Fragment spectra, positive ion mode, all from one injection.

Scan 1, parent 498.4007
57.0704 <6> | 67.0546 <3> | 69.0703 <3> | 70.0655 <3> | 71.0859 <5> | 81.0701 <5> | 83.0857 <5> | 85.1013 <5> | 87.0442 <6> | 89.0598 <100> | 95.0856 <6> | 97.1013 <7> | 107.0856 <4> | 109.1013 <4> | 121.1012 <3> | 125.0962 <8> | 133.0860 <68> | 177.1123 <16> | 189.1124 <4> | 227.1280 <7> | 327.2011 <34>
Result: [M+NH4]+ of C25H52O8; a weak lead is CCCCCCCCCCCOCCOCCOCCOCCOCCOCCOCCO or something close to it. Observed at 5.3 min.
Ranked candidates for C25H52O8 [M+NH4]+: CCCCCCCCCCCOCCOCCOCCOCCOCCOCCOCCO (0.52); none of these (0.48)
Annotated peaks: 57.0704: C4H9+; 71.0859: C5H11+; 81.0701: C6H9+; 83.0857: C6H11+; 85.1013: C6H13+; 87.0442: C4H7O2+; 89.0598: C4H9O2+; 95.0856: C7H11+; 97.1013: C7H13+; 109.1013: C8H13+; 177.1123: C8H17O4+; 189.1124: C9H17O4+; 227.1280: C12H19O4+; 327.2011: C14H31O8+ (C11H25N lost)

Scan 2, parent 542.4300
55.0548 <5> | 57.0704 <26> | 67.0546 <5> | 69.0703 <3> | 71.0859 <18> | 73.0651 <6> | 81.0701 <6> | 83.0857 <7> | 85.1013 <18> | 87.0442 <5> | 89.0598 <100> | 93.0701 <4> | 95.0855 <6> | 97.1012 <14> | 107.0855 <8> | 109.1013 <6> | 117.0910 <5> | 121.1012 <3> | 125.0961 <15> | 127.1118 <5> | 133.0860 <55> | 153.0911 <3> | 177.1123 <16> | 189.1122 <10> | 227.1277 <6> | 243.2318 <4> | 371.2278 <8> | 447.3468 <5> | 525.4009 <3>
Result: [M+NH4]+ of C27H56O9; a weak lead is CCCCCCCCCCCOCCOCCOCCOCCOCCOCCOCCOCCO or something close to it. Observed at 5.3 min.
Ranked candidates for C27H56O9 [M+NH4]+: CCCCCCCCCCCOCCOCCOCCOCCOCCOCCOCCOCCO (0.42); none of these (0.58)
Annotated peaks: 55.0548: C4H7+; 57.0704: C4H9+; 67.0546: C5H7+; 71.0859: C5H11+; 73.0651: C4H9O+; 81.0701: C6H9+; 83.0857: C6H11+; 85.1013: C6H13+; 87.0442: C4H7O2+; 89.0598: C4H9O2+; 95.0855: C7H11+; 97.1012: C7H13+; 107.0855: C8H11+; 109.1013: C8H13+; 117.0910: C6H13O2+; 127.1118: C8H15O+; 177.1123: C8H17O4+; 189.1122: C9H17O4+; 227.1277: C12H19O4+; 243.2318: C15H31O2+; 371.2278: C16H35O9+ (C11H25N lost)

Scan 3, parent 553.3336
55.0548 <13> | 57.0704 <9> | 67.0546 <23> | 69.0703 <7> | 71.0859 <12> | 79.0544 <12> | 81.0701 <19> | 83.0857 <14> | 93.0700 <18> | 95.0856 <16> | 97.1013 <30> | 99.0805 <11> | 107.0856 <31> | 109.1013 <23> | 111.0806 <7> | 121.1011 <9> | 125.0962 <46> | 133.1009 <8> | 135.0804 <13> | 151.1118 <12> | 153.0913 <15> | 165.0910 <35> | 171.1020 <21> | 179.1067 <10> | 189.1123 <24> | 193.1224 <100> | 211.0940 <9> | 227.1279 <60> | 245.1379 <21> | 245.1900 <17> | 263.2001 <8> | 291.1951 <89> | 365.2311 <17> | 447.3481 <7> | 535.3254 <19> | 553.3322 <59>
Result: Ion formula probably C28H50NaO9+. Observed at 5.3 min.
Annotated peaks: 55.0548: C4H7+; 57.0704: C4H9+; 67.0546: C5H7+; 69.0703: C5H9+; 71.0859: C5H11+; 79.0544: C6H7+; 81.0701: C6H9+; 83.0857: C6H11+; 93.0700: C7H9+; 95.0856: C7H11+; 97.1013: C7H13+; 99.0805: C6H11O+; 107.0856: C8H11+; 109.1013: C8H13+; 111.0806: C7H11O+; 135.0804: C9H11O+; 151.1118: C10H15O+; 153.0913: C9H13O2+; 165.0910: C10H13O2+; 171.1020: C9H15O3+; 179.1067: C11H15O2+; 189.1123: C9H17O4+; 193.1224: C12H17O2+; 211.0940: C9H16NaO4+; 227.1279: C12H19O4+; 245.1379: C12H21O5+; 245.1900: C17H25O+; 263.2001: C17H27O2+; 291.1951: C18H27O3+; 535.3254: C28H48NaO8+ (H2O lost); 553.3322: C28H50NaO9+ precursor

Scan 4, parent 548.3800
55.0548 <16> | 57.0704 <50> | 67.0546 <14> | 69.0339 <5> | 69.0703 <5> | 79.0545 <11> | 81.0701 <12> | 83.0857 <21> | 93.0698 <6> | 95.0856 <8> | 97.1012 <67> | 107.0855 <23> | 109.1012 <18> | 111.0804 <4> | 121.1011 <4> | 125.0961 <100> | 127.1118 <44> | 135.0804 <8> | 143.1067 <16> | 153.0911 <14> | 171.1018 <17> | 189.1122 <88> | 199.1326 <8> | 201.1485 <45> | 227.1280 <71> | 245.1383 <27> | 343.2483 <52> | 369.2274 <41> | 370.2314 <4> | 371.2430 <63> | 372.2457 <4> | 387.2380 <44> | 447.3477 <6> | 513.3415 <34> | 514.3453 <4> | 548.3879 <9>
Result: Ion formula probably C28H54NO9+. Observed at 5.3 min.
Annotated peaks: 55.0548: C4H7+; 57.0704: C4H9+; 67.0546: C5H7+; 69.0339: C4H5O+; 69.0703: C5H9+; 79.0545: C6H7+; 81.0701: C6H9+; 83.0857: C6H11+; 93.0698: C7H9+; 95.0856: C7H11+; 97.1012: C7H13+; 107.0855: C8H11+; 109.1012: C8H13+; 127.1118: C8H15O+; 135.0804: C9H11O+; 143.1067: C8H15O2+; 153.0911: C9H13O2+; 171.1018: C9H15O3+; 189.1122: C9H17O4+; 199.1326: C11H19O3+; 201.1485: C11H21O3+; 227.1280: C12H19O4+; 245.1383: C12H21O5+; 343.2483: C19H35O5+; 371.2430: C20H35O6+ (C8H19NO3 lost); 387.2380: C20H35O7+ (C8H19NO2 lost); 513.3415: C28H49O8+ (H2O + NH3 lost)

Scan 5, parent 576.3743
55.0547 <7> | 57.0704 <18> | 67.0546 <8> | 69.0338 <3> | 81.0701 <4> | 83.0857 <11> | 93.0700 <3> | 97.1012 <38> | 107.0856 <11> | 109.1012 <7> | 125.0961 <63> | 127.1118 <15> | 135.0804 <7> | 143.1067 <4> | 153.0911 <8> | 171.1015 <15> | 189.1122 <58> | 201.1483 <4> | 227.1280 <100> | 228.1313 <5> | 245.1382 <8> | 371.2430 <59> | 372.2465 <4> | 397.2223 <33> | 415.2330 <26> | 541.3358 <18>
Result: Ion formula probably C29H54NO10+. Observed at 5.3 min.
Annotated peaks: 55.0547: C4H7+; 57.0704: C4H9+; 67.0546: C5H7+; 81.0701: C6H9+; 83.0857: C6H11+; 97.1012: C7H13+; 107.0856: C8H11+; 109.1012: C8H13+; 127.1118: C8H15O+; 135.0804: C9H11O+; 143.1067: C8H15O2+; 153.0911: C9H13O2+; 171.1015: C9H15O3+; 189.1122: C9H17O4+; 201.1483: C11H21O3+; 227.1280: C12H19O4+; 245.1382: C12H21O5+; 371.2430: C20H35O6+; 415.2330: C21H35O8+ (C8H19NO2 lost); 541.3358: C29H49O9+ (H2O + NH3 lost)

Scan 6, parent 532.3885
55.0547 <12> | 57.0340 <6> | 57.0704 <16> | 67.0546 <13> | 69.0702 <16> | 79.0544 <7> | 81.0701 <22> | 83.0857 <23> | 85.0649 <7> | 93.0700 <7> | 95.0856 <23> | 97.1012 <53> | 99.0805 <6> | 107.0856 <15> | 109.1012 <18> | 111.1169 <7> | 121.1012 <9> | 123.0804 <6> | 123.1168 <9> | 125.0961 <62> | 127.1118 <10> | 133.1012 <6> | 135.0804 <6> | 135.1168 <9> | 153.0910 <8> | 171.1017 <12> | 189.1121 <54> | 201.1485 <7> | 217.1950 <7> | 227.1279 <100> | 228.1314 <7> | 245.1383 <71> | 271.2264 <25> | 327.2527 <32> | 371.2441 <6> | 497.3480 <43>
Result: Low-mass fragments fit 135.1168 C10H15+, 123.1168 C9H15+, 111.1169 C8H15+, 109.1012 C8H13+, 107.0856 C8H11+, 97.1012 C7H13+, 95.0856 C7H11+, 93.0700 C7H9+, 85.0649 C5H9O+, 83.0857 C6H11+, 81.0701 C6H9+, 79.0544 C6H7+, 69.0702 C5H9+, 67.0546 C5H7+, 57.0704 C4H9+, 57.0340 C3H5O+, 55.0547 C4H7+. Observed at 5.3 min.

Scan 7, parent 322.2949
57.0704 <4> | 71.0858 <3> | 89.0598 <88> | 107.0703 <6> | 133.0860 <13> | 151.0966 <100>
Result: Likely 2-[2-(2-undecoxyethoxy)ethoxy]ethanol, CCCCCCCCCCCOCCOCCOCCO or a close isomer (C17H36O4, [M+NH4]+). Observed at 5.3 min.
Ranked candidates for C17H36O4 [M+NH4]+: 2-[2-(2-undecoxyethoxy)ethoxy]ethanol, CCCCCCCCCCCOCCOCCOCCO (0.71); none of these (0.29)
Annotated peaks: 107.0703: C4H11O3+; 151.0966: C6H15O4+ (C11H25N lost)

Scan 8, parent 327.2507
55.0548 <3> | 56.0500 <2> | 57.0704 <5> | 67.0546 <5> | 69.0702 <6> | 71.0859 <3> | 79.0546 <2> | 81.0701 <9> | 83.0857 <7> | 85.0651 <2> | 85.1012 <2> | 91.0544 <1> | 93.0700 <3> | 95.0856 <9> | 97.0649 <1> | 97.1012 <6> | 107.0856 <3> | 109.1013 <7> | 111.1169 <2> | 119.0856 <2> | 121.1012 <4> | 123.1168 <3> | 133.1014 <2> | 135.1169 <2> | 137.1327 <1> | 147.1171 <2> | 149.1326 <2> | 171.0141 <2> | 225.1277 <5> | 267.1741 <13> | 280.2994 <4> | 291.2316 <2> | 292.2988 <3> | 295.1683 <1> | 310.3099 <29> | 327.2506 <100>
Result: The ion is C17H36NaO4+. Another ion of the same compound would help confirm this. Observed at 5.3 min.
Annotated peaks: 55.0548: C4H7+; 57.0704: C4H9+; 67.0546: C5H7+; 69.0702: C5H9+; 71.0859: C5H11+; 79.0546: C6H7+; 81.0701: C6H9+; 83.0857: C6H11+; 85.0651: C5H9O+; 85.1012: C6H13+; 91.0544: C7H7+; 93.0700: C7H9+; 95.0856: C7H11+; 97.0649: C6H9O+; 97.1012: C7H13+; 107.0856: C8H11+; 109.1013: C8H13+; 111.1169: C8H15+; 119.0856: C9H11+; 123.1168: C9H15+; 135.1169: C10H15+ (C7H21NaO4 lost); 137.1327: C10H17+ (C7H19NaO4 lost); 147.1171: C11H15+ (C6H21NaO4 lost); 149.1326: C11H17+ (C6H19NaO4 lost); 327.2506: C17H36NaO4+ precursor

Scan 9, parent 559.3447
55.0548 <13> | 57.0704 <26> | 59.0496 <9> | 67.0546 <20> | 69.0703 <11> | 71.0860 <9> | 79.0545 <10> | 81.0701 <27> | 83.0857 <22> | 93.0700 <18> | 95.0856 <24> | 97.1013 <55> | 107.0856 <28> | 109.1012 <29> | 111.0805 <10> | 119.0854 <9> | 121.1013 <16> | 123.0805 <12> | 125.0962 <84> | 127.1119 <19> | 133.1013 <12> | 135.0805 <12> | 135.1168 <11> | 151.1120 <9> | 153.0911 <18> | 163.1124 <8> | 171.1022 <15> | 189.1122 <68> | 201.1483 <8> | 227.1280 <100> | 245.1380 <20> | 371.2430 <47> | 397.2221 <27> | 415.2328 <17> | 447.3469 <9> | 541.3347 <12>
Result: Ion formula probably C29H51O10+. Observed at 5.3 min.
Annotated peaks: 55.0548: C4H7+; 57.0704: C4H9+; 59.0496: C3H7O+; 67.0546: C5H7+; 69.0703: C5H9+; 71.0860: C5H11+; 79.0545: C6H7+; 81.0701: C6H9+; 83.0857: C6H11+; 93.0700: C7H9+; 95.0856: C7H11+; 97.1013: C7H13+; 107.0856: C8H11+; 109.1012: C8H13+; 111.0805: C7H11O+; 119.0854: C9H11+; 127.1119: C8H15O+; 135.0805: C9H11O+; 135.1168: C10H15+; 151.1120: C10H15O+; 153.0911: C9H13O2+; 163.1124: C11H15O+; 171.1022: C9H15O3+; 189.1122: C9H17O4+; 201.1483: C11H21O3+; 227.1280: C12H19O4+; 245.1380: C12H21O5+; 371.2430: C20H35O6+ (C9H16O4 lost); 397.2221: C21H33O7+ (C8H18O3 lost); 415.2328: C21H35O8+ (C8H16O2 lost); 447.3469: C28H47O4+ (CH4O6 lost); 541.3347: C29H49O9+ (H2O lost)

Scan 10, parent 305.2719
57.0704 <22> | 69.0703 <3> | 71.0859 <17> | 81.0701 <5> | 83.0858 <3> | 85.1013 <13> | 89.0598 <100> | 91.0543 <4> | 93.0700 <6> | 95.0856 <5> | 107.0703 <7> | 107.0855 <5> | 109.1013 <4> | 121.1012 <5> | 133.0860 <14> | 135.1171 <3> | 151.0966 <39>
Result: Low-mass fragments fit 95.0856 C7H11+, 93.0700 C7H9+, 89.0598 C4H9O2+, 85.1013 C6H13+, 71.0859 C5H11+, 57.0704 C4H9+. Observed at 5.4 min.

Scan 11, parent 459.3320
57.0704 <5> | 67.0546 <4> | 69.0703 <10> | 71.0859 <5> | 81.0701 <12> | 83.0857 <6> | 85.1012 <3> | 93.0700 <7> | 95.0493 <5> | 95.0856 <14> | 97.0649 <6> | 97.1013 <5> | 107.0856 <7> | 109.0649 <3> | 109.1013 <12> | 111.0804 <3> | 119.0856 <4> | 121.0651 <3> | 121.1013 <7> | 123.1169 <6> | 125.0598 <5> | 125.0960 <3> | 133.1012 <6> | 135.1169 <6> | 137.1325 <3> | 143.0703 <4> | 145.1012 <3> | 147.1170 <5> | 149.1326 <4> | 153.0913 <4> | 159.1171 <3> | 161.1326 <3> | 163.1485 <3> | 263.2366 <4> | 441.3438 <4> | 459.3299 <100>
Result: Candidate ion formulas, none certain: C25H47O7+ 0.75. If right, neutral C25H46O7, [M+H]+. Assuming C25H47O7+: peaks explained: 263.2366 C18H31O+, 163.1485 C12H19+, 161.1326 C12H17+, 159.1171 C12H15+, 153.0913 C9H13O2+, 149.1326 C11H17+, 147.1170 C11H15+, 145.1012 C11H13+, 143.0703 C7H11O3+, 137.1325 C10H17+, 135.1169 C10H15+, 125.0598 C7H9O2+, 123.1169 C9H15+, 121.0651 C8H9O+, 119.0856 C9H11+, 111.0804 C7H11O+, 109.1013 C8H13+, 109.0649 C7H9O+, 107.0856 C8H11+, 97.1013 C7H13+, 97.0649 C6H9O+, 95.0856 C7H11+, 95.0493 C6H7O+, 93.0700 C7H9+, 85.1012 C6H13+, 83.0857 C6H11+, 81.0701 C6H9+, 71.0859 C5H11+, 69.0703 C5H9+, 67.0546 C5H7+, 57.0704 C4H9+. Observed at 5.4 min.

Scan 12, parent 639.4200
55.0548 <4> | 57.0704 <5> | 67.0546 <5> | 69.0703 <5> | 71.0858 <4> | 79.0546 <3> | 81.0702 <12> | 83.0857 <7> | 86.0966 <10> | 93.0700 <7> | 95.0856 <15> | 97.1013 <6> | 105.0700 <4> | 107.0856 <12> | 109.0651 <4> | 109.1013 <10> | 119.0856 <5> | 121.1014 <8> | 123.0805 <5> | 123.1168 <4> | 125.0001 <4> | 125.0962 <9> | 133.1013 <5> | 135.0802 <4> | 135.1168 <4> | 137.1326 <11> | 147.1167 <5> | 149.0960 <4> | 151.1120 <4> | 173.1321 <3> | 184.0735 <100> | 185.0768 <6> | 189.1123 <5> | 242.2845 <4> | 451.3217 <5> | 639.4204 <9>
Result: Low-mass fragments fit 137.1326 C10H17+, 119.0856 C9H11+, 109.1013 C8H13+, 107.0856 C8H11+, 97.1013 C7H13+, 95.0856 C7H11+, 93.0700 C7H9+, 86.0966 C5H12N+, 83.0857 C6H11+, 81.0702 C6H9+, 69.0703 C5H9+, 67.0546 C5H7+. Observed at 5.4 min.

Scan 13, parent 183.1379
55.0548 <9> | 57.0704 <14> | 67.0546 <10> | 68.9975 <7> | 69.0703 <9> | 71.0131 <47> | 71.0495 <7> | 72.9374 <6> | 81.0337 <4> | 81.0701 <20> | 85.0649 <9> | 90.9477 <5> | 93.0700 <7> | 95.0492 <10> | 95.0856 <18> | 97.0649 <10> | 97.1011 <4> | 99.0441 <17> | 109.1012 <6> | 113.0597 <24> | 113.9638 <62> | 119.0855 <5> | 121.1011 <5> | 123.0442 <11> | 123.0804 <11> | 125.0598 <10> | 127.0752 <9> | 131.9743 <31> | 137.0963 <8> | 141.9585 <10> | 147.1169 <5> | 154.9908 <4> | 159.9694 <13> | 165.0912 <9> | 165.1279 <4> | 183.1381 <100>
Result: Likely formula C11H18O2 ([M+H]+, ion C11H19O2+). Observed at 5.4 min.
Annotated peaks: 55.0548: C4H7+ (C7H12O2 lost); 57.0704: C4H9+ (C7H10O2 lost); 67.0546: C5H7+ (C6H12O2 lost); 68.9975: C3HO2+ (C8H18 lost); 69.0703: C5H9+ (C6H10O2 lost); 71.0131: C3H3O2+ (C8H16 lost); 71.0495: C4H7O+ (C7H12O lost); 81.0337: C5H5O+ (C6H14O lost); 81.0701: C6H9+ (C5H10O2 lost); 85.0649: C5H9O+ (C6H10O lost); 93.0700: C7H9+ (C4H10O2 lost); 95.0492: C6H7O+ (C5H12O lost); 95.0856: C7H11+ (C4H8O2 lost); 97.0649: C6H9O+ (C5H10O lost); 97.1011: C7H13+ (C4H6O2 lost); 99.0441: C5H7O2+ (C6H12 lost); 109.1012: C8H13+ (C3H6O2 lost); 113.0597: C6H9O2+ (C5H10 lost); 119.0855: C9H11+ (C2H8O2 lost); 125.0598: C7H9O2+ (C4H10 lost); 127.0752: C7H11O2+ (C4H8 lost); 137.0963: C9H13O+ (C2H6O lost); 147.1169: C11H15+ (2 H2O lost); 165.1279: C11H17O+ (H2O lost); 183.1381: C11H19O2+ precursor

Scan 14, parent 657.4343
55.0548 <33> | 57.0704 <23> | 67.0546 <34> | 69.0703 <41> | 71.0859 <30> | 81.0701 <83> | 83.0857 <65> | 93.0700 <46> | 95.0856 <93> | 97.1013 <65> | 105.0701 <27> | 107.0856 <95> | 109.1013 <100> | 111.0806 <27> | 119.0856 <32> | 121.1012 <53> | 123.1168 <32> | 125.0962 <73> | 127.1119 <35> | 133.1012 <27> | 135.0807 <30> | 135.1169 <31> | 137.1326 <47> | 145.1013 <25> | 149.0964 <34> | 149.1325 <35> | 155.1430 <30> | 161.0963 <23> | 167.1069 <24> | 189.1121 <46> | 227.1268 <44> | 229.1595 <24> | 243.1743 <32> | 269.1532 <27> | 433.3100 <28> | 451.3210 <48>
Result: Candidate ion formulas, none certain: C39H61O8+ 0.52; C32H66O11P+ 0.39. If right, neutral C39H60O8, [M+H]+. Assuming C39H61O8+: fragment formulas: 451.3210 C30H43O3+, 433.3100 C30H41O2+, 269.1532 C18H21O2+, 243.1743 C17H23O+, 229.1595 C16H21O+, 227.1268 C12H19O4+, 189.1121 C9H17O4+, 167.1069 C10H15O2+, 161.0963 C11H13O+, 155.1430 C10H19O+, 149.1325 C11H17+, 149.0964 C10H13O+, 145.1013 C11H13+, 137.1326 C10H17+, 135.1169 C10H15+, 135.0807 C9H11O+, 127.1119 C8H15O+, 123.1168 C9H15+, 119.0856 C9H11+, 111.0806 C7H11O+, 109.1013 C8H13+, 107.0856 C8H11+, 105.0701 C8H9+, 97.1013 C7H13+, 95.0856 C7H11+, 93.0700 C7H9+, 83.0857 C6H11+, 81.0701 C6H9+, 71.0859 C5H11+, 69.0703 C5H9+, 67.0546 C5H7+, 57.0704 C4H9+, 55.0548 C4H7+. Observed at 5.4 min.

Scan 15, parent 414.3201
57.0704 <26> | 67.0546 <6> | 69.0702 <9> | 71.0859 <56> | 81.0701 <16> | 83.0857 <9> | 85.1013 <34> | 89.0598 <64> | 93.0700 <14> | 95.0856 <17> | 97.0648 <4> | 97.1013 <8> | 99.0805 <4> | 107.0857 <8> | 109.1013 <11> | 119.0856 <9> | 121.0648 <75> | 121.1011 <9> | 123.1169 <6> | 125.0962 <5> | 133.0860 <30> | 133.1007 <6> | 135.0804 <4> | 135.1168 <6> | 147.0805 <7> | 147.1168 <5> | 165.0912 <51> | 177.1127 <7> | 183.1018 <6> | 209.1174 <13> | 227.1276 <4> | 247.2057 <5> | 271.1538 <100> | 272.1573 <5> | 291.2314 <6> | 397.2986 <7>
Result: [M+NH4]+ of C23H40O5; a weak lead is nonoxynol 4, CCCCCCCCCc1ccc(OCCOCCOCCOCCO)cc1 or something close to it. Observed at 5.4 min.
Ranked candidates for C23H40O5 [M+NH4]+: CCCCCCC(C)(C)c1ccc(OCCOCCOCCOCCO)cc1 (0.30); nonoxynol 4, CCCCCCCCCc1ccc(OCCOCCOCCOCCO)cc1 (0.19); none of these (0.51)
Annotated peaks: 57.0704: C4H9+; 67.0546: C5H7+; 69.0702: C5H9+; 71.0859: C5H11+; 81.0701: C6H9+; 83.0857: C6H11+; 85.1013: C6H13+; 93.0700: C7H9+; 95.0856: C7H11+; 97.0648: C6H9O+; 97.1013: C7H13+; 99.0805: C6H11O+; 107.0857: C8H11+; 109.1013: C8H13+; 119.0856: C9H11+; 121.0648: C8H9O+; 123.1169: C9H15+; 135.0804: C9H11O+; 135.1168: C10H15+; 147.0805: C10H11O+; 147.1168: C11H15+; 165.0912: C10H13O2+; 183.1018: C10H15O3+; 209.1174: C12H17O3+; 227.1276: C12H19O4+ (C11H25NO lost); 271.1538: C14H23O5+ (C9H21N lost)

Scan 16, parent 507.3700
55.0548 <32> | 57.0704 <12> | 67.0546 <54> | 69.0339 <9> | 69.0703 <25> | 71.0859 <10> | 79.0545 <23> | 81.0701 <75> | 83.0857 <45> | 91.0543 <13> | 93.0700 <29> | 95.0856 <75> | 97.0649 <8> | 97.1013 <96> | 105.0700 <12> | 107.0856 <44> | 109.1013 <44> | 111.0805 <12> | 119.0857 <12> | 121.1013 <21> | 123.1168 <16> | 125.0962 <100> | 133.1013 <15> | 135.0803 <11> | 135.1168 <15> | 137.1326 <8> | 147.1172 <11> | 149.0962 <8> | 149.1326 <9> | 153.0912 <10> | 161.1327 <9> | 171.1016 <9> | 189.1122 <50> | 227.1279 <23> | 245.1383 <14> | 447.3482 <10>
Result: Ion formula probably C30H51O6+. Observed at 5.4 min.
Annotated peaks: 55.0548: C4H7+; 57.0704: C4H9+; 67.0546: C5H7+; 69.0339: C4H5O+; 69.0703: C5H9+; 71.0859: C5H11+; 79.0545: C6H7+; 81.0701: C6H9+; 83.0857: C6H11+; 91.0543: C7H7+; 93.0700: C7H9+; 95.0856: C7H11+; 97.0649: C6H9O+; 97.1013: C7H13+; 105.0700: C8H9+; 107.0856: C8H11+; 109.1013: C8H13+; 111.0805: C7H11O+; 119.0857: C9H11+; 123.1168: C9H15+; 135.0803: C9H11O+; 135.1168: C10H15+; 137.1326: C10H17+; 147.1172: C11H15+; 149.0962: C10H13O+; 149.1326: C11H17+; 153.0912: C9H13O2+; 161.1327: C12H17+; 171.1016: C9H15O3+; 189.1122: C9H17O4+; 227.1279: C12H19O4+; 245.1383: C12H21O5+; 447.3482: C28H47O4+ (C2H4O2 lost)

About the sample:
Sample origin: Homo sapiens
Acquired on: Q Exactive
Study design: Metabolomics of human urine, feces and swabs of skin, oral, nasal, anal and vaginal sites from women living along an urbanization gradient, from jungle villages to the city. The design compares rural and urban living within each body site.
Sample metadata: extract: ethanol-water (9:1); clinical group: healthy; material: anal region; method: C18 positive ESI, Q Exactive
Project: Amerindians UrbanizationGradient
Tags: feces, urine, skin, urban
